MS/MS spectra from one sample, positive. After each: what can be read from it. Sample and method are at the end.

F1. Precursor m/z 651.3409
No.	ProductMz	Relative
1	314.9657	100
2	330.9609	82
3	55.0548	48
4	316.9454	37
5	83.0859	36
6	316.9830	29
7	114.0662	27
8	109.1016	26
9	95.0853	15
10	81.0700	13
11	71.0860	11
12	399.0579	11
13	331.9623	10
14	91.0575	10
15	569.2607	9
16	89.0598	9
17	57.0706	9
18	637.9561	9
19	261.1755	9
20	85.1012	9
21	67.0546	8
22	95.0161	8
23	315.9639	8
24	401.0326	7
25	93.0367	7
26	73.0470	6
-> Fragments with one fitting formula: 114.0662 C4H8N3O+, 109.1016 C8H13+, 95.0853 C7H11+, 89.0598 C4H9O2+, 85.1012 C6H13+, 83.0859 C6H11+, 81.0700 C6H9+, 71.0860 C5H11+, 67.0546 C5H7+, 57.0706 C4H9+, 55.0548 C4H7+. No confident formula. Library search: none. Observed at 208 s.

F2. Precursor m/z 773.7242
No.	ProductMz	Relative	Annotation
1	57.0704	100	C4H9+
2	71.0858	92	C5H11+
3	387.3656	77	C24H51OS+
4	85.1013	75	C6H13+
5	101.0598	42	C5H9O2+
6	219.1776	40	C12H27OS+
7	59.0497	27	C3H7O+
8	99.1169	18	C7H15+
9	91.0575	9	C4H11S+
10	97.1013	9	C7H13+
11	169.1955	8	C12H25+
12	83.0859	8	C6H11+
13	201.1669	6	C12H25S+
14	113.1321	6	C8H17+
15	69.0702	6	C5H9+
16	225.0476	5
17	191.1669	5
18	388.3683	4
19	80.9099	4
20	114.0665	4
21	55.0548	4
-> Likely formula C24H50OS ([2M+H]+, ion C48H101O2S2+). Another ion of the same compound would help confirm this. (p = 0.72). Observed at 209 s.

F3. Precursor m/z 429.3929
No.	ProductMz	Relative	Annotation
1	311.2944	100	C20H39O2+
2	57.0704	31	C4H9+
3	71.0859	25	C5H11+
4	85.1015	16	C6H13+
5	312.2973	11
6	95.0854	4	C7H11+
7	219.1787	4
8	171.0130	3
9	86.1045	3
10	109.1014	3
-> Tentative composition C26H53O4+. (p = 0.79). Observed at 209 s.

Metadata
Instrument: Q Exactive
Study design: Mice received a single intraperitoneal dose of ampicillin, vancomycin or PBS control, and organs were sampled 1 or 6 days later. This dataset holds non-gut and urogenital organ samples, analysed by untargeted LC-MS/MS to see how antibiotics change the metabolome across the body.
Run type: blank
Project: ABX 3D Mouse Plates 22-28
